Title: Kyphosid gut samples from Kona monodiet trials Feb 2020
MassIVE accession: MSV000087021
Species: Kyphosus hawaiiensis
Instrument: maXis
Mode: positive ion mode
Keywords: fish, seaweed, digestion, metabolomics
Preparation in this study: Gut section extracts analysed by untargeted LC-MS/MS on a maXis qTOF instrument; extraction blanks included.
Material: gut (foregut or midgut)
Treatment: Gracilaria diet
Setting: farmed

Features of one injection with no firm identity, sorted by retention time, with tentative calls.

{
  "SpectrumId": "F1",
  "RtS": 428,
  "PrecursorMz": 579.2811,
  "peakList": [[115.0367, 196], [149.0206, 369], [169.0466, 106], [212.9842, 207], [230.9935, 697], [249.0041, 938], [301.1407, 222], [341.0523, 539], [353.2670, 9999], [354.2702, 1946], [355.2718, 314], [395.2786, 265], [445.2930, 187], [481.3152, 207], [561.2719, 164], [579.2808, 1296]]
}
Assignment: Probably SQMG 16:0, C25H48O11S, as [M+Na]+. (p = 0.75)

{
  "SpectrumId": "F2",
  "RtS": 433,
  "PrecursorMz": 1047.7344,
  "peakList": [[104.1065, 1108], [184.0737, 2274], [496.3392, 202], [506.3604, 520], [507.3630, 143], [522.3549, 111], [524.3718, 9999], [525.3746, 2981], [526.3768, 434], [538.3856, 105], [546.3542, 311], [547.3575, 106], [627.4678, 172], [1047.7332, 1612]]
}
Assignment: Composition C52H109N2O14P2+; not identified further. Some main peaks are unassigned, so the spectrum may be mixed.

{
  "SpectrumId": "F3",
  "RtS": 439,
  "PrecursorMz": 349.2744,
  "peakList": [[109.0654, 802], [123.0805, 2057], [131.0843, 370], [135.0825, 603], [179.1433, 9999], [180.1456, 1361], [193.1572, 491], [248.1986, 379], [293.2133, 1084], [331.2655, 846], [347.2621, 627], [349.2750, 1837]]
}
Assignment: Ion C22H37O3+, likely [M+H]+ of C22H36O3; structure open. A better scan would help confirm this. (p = 0.78).
Ranked candidates for C22H36O3 [M+H]+: CCCC=Cc1oc(CCCCCCCCCCC(=O)O)c(C)c1C: 30%; not listed: 70%
Peak assignments: 349.2750 C22H37O3+ precursor; 179.1433 C12H19O+ loss of C10H18O2; 123.0805 C8H11O+; 109.0654 C7H9O+

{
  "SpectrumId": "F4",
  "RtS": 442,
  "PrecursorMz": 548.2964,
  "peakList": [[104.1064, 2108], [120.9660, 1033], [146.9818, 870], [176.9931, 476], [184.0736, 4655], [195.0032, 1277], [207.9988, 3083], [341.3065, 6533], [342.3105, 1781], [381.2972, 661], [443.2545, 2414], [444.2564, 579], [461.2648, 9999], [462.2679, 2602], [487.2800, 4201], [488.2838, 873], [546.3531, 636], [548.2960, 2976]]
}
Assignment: Tentatively the lipid LPS 18:0 (C24H48NO9P, [M+Na]+). (p = 0.64).
Peak assignments: 548.2960 C24H48NNaO9P+ precursor; 487.2800 C23H45NaO7P+ loss of CH3NO2; 341.3065 C21H41O3+; 207.9988 C3H8NNaO6P+; 195.0032 C3H9NaO6P+; 176.9931 C3H7NaO5P+; 146.9818 C2H5NaO4P+; 104.1064 C5H14NO+

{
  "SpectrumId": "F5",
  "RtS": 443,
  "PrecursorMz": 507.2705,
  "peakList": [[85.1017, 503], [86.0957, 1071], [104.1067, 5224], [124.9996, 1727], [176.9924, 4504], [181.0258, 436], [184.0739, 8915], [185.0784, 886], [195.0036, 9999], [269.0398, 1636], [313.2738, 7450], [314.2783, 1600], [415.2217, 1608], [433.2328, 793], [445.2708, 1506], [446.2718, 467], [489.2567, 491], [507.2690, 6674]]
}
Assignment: Fragments with one fitting formula: 104.1067 C5H14NO+, 86.0957 C5H12N+, 85.1017 C6H13+. Often a marker: 104.1067 (choline); isomers are possible. No formula scored well. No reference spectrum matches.

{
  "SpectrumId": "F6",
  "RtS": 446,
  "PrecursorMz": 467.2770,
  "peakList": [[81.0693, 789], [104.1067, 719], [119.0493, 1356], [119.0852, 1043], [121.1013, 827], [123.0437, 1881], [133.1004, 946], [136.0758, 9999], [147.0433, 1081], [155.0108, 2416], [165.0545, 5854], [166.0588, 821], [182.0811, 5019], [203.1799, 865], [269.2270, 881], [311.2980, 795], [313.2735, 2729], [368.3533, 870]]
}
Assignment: Composition C22H44O8P+; not identified further. Likely class: Glycerophospholipids. A better scan would help confirm this. (p = 0.92).
Peak assignments: 313.2735 C19H37O3+ loss of C3H7O5P; 269.2270 C20H29+ loss of C2H15O8P; 203.1799 C15H23+; 165.0545 C9H9O3+; 155.0108 C3H8O5P+; 147.0433 C9H7O2+; 133.1004 C10H13+; 123.0437 C7H7O2+; 121.1013 C9H13+; 119.0852 C9H11+; 119.0493 C8H7O+; 81.0693 C6H9+

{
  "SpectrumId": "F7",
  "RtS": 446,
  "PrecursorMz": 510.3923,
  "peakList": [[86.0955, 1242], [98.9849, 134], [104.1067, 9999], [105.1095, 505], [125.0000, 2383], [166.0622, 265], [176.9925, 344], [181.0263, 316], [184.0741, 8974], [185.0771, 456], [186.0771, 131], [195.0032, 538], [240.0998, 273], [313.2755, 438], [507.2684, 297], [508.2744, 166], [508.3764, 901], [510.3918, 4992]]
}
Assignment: Probably LPC O-18:0, C26H56NO6P, as [M+H]+. (p = 0.77).
Peak assignments: 510.3918 C26H57NO6P+ precursor; 184.0741 C5H15NO4P+; 125.0000 C2H6O4P+; 104.1067 C5H14NO+; 86.0955 C5H12N+

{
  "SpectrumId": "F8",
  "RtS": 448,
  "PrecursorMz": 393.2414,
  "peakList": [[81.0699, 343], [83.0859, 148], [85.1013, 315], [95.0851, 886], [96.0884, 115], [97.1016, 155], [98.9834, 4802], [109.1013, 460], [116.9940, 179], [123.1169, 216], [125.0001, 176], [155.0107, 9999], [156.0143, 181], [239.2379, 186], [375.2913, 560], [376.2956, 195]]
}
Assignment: Composition C19H38O6P+; not identified further. Likely class: Glycerophospholipids. (p = 0.99).
Peak assignments: 155.0107 C3H8O5P+; 109.1013 C8H13+; 98.9834 H4O4P+; 95.0851 C7H11+

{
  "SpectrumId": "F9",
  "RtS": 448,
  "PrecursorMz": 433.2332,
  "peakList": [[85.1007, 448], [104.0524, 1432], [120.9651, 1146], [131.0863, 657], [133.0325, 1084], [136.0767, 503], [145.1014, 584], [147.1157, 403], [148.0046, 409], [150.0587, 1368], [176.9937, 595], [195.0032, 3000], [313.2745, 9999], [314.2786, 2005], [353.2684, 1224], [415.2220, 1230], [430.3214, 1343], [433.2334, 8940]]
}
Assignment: Composition C19H39NaO7P+; not identified further.

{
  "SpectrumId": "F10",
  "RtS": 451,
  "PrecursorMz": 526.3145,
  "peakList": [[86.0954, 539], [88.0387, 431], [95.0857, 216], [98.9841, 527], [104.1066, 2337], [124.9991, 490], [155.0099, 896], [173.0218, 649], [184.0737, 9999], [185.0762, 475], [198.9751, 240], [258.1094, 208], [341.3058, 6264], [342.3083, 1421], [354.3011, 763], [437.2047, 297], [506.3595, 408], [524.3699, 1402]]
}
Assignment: Tentatively the lipid LPS 18:0 (C24H48NO9P, [M+H]+). (p = 0.58).
Peak assignments: 354.3011 C21H40NO3+ loss of C3H9O6P; 341.3058 C21H41O3+ loss of C3H8NO6P; 184.0737 C5H15NO4P+; 155.0099 C3H8O5P+; 124.9991 C2H6O4P+; 104.1066 C5H14NO+; 98.9841 H4O4P+; 88.0387 C3H6NO2+; 86.0954 C5H12N+

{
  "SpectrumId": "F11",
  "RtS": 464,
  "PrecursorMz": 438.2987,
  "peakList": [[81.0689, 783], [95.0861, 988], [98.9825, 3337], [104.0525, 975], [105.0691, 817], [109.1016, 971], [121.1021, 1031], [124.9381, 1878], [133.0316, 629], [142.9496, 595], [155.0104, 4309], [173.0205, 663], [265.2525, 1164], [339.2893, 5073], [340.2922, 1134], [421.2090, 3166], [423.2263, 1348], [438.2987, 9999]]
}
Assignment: Tentative composition C21H45NO6P+. (p = 0.60).
Peak assignments: 438.2987 C21H45NO6P+ precursor; 339.2893 C21H39O3+ loss of H6NO3P; 265.2525 C18H33O+ loss of C3H12NO5P; 173.0205 C3H10O6P+; 155.0104 C3H8O5P+; 109.1016 C8H13+; 105.0691 C8H9+; 95.0861 C7H11+; 81.0689 C6H9+

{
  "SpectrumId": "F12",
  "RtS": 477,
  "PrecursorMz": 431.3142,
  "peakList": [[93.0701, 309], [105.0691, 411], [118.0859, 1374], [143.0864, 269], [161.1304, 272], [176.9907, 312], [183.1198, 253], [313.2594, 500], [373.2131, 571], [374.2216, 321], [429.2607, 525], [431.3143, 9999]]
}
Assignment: Fragments with one fitting formula: 118.0859 C5H12NO2+, 105.0691 C8H9+, 93.0701 C7H9+. No formula scored well. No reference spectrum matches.

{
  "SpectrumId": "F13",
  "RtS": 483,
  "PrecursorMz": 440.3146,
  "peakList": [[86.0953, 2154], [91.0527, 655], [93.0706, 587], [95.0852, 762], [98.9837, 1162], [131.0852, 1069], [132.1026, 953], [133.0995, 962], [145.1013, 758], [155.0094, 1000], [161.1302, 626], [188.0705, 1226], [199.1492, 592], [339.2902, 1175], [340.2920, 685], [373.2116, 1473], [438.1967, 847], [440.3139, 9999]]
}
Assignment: Ion C26H43NNaO3+, likely [M+Na]+ of C26H43NO3; structure open. Likely class: Carboxylic acids and derivatives. Another ion of the same compound would help confirm this. (p = 0.89).
Peak assignments: 440.3139 C26H43NNaO3+ precursor; 339.2902 C21H39O3+ loss of C5H4NNa; 188.0705 C11H10NO2+; 145.1013 C11H13+; 132.1026 C6H14NO2+; 131.0852 C10H11+; 95.0852 C7H11+; 93.0706 C7H9+

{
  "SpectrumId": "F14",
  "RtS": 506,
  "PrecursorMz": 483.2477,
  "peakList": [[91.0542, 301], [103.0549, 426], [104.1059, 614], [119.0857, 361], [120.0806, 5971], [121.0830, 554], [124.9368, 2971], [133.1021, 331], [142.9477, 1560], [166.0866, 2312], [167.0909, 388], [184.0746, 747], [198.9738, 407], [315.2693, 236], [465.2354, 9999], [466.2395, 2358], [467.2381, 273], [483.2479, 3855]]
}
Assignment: Precursor loses H2O to 465.2354. Fragments with one fitting formula: 120.0806 C8H10N+, 104.1059 C5H14NO+. Often a marker: 120.0806 (phenylalanine immonium); isomers are possible. No formula scored well. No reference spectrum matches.

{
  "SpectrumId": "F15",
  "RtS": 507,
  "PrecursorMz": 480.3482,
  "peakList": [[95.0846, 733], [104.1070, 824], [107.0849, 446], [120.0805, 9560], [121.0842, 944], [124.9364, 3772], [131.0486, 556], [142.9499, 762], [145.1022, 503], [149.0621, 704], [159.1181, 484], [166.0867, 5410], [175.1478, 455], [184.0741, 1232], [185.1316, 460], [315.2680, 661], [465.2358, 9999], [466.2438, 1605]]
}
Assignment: Ion C31H46NO3+, likely [M+H]+ of C31H45NO3; structure open.
